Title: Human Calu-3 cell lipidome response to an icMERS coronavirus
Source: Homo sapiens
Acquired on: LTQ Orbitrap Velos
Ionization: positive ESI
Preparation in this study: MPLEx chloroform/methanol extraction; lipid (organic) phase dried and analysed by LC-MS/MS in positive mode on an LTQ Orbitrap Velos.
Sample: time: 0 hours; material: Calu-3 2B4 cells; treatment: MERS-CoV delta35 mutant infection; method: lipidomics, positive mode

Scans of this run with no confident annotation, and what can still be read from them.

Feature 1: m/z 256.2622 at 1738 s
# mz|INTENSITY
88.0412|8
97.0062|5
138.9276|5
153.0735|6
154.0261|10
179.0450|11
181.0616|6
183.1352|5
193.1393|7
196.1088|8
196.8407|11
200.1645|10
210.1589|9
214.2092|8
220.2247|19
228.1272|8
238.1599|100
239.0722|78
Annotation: Best ion formula, uncertain: C16H34NO+. This scan alone may not settle the call. Some main peaks are unassigned, so the spectrum may be mixed.

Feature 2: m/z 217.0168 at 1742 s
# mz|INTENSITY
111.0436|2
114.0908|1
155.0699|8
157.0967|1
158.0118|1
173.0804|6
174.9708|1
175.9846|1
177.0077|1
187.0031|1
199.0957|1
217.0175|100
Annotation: Mass differences fit C3H6 to 174.9708. Small ions: 111.0436 C6H7O2+.

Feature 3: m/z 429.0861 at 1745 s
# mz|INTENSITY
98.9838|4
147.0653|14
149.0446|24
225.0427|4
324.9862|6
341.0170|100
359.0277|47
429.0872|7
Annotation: Likely siloxane background ion. (p = 0.95)

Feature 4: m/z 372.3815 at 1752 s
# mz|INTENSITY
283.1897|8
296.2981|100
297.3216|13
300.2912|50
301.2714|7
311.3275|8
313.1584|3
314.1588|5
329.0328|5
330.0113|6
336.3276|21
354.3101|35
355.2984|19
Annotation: Best ion formula, uncertain: C23H50NO2+. This scan alone may not settle the call.

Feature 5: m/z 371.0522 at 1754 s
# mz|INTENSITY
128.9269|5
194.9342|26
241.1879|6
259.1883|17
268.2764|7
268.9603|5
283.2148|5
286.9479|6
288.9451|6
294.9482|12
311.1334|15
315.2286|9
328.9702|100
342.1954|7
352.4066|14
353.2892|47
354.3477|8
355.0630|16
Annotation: Likely metal adduct ion. This scan alone may not settle the call. (p = 0.76)

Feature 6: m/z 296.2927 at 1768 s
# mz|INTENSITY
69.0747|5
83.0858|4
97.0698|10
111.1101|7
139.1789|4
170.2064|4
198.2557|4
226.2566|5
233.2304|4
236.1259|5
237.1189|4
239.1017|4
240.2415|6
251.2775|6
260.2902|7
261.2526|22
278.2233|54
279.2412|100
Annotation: The ion is C19H38NO+. This scan alone may not settle the call. Some main peaks are unassigned, so the spectrum may be mixed.

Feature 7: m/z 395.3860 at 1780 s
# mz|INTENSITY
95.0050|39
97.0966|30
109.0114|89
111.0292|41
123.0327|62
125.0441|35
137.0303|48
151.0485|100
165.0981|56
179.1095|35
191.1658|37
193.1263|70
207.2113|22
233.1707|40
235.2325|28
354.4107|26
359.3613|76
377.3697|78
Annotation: Best ion formula, uncertain: C26H51O2+. Some main peaks are unassigned, so the spectrum may be mixed.

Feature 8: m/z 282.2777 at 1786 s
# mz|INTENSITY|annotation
95.0850|3|C7H11+
97.1007|5|C7H13+
100.0752|3|C5H10NO+
109.1009|3|C8H13+
111.1164|5|C8H15+
114.0910|5|C6H12NO+
121.1010|3|C9H13+
123.1165|3|C9H15+
128.1068|4|C7H14NO+
135.1165|5|C10H15+
142.1224|3|C8H16NO+
149.1323|5|C11H17+
156.1380|3|C9H18NO+
163.1479|4|
177.1633|3|
247.2415|24|C18H31+ (H2O + NH3 lost)
265.2521|25|C18H33O+ (NH3 lost)
282.2784|100|C18H36NO+ precursor
Annotation: A weak lead: FA 18:1 amide, C18H35NO, [M+H]+. (p = 0.61)
